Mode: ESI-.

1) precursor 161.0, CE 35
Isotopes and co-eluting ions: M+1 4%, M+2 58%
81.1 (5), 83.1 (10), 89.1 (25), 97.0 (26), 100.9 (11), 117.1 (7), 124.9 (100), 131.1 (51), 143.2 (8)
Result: Best ion formula, uncertain: C6H3Cl2O-. May be an in-source fragment. It comes off at 1610 s.

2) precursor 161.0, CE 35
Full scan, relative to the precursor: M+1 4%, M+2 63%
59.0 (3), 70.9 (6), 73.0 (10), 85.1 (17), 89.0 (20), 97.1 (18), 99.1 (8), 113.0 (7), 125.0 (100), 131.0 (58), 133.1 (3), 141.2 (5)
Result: Best ion formula, uncertain: C6H3Cl2O-. May be an in-source fragment. It comes off at 1603 s.

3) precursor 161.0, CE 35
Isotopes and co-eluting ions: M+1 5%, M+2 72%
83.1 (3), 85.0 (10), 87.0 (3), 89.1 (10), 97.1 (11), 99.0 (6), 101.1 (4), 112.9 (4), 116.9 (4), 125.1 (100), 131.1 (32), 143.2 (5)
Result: Best ion formula, uncertain: C6H3Cl2O-. May be an in-source fragment. It comes off at 1607 s.

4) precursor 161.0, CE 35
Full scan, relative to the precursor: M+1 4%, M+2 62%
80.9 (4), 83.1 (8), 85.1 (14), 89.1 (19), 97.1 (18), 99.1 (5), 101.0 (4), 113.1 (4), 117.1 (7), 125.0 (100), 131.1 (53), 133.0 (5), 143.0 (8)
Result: Best ion formula, uncertain: C6H3Cl2O-. May be an in-source fragment. It comes off at 1594 s.

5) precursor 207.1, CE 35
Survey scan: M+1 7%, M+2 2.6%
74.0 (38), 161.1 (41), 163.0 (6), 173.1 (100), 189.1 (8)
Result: Best ion formula, uncertain: C10H11N2OS-. May be an in-source fragment. It comes off at 1600 s.

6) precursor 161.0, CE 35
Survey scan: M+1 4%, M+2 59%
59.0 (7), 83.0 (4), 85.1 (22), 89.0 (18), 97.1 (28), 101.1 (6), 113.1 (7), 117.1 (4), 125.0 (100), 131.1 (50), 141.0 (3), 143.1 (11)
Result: Best ion formula, uncertain: C6H3Cl2O-. May be an in-source fragment. It comes off at 1596 s.

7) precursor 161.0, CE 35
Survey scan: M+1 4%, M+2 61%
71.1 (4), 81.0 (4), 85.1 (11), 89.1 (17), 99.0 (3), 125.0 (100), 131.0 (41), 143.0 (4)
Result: Best ion formula, uncertain: C6H3Cl2O-. May be an in-source fragment. It comes off at 1612 s.

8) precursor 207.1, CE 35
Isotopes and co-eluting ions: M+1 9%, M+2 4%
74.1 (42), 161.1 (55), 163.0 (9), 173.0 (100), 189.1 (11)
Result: Best ion formula, uncertain: C10H11N2OS-. May be an in-source fragment. It comes off at 1591 s.

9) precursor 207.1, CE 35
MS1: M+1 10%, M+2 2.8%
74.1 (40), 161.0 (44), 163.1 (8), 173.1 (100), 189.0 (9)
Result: Best ion formula, uncertain: C10H11N2OS-. May be an in-source fragment. It comes off at 1603 s.

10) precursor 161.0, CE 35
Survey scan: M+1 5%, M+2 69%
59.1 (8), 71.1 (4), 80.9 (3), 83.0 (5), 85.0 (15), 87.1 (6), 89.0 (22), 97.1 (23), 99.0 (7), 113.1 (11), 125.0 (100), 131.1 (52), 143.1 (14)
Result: Best ion formula, uncertain: C6H3Cl2O-. May be an in-source fragment. It comes off at 1600 s.

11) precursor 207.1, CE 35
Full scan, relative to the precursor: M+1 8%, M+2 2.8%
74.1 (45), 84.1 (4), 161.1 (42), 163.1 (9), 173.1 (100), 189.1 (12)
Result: Best ion formula, uncertain: C10H11N2OS-. May be an in-source fragment. It comes off at 1605 s.

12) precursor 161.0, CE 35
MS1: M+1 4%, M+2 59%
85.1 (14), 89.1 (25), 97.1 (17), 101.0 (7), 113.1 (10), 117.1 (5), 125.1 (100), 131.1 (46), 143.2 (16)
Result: Best ion formula, uncertain: C6H3Cl2O-. May be an in-source fragment. It comes off at 1601 s.

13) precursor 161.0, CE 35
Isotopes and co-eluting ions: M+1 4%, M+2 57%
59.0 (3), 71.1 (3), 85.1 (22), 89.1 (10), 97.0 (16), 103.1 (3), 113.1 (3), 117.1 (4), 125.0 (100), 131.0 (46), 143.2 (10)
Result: Best ion formula, uncertain: C6H3Cl2O-. May be an in-source fragment. It comes off at 1593 s.

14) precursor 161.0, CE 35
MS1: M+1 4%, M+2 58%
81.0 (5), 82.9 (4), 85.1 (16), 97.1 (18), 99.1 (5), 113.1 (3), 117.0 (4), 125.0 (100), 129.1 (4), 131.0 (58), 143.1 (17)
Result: Best ion formula, uncertain: C6H3Cl2O-. May be an in-source fragment. It comes off at 1598 s.

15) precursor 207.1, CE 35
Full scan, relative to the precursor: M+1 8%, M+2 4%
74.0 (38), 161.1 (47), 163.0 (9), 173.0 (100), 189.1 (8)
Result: Best ion formula, uncertain: C10H11N2OS-. May be an in-source fragment. It comes off at 1602 s.

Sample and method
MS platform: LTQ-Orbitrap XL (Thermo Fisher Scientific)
This injection: blank injection
Dataset: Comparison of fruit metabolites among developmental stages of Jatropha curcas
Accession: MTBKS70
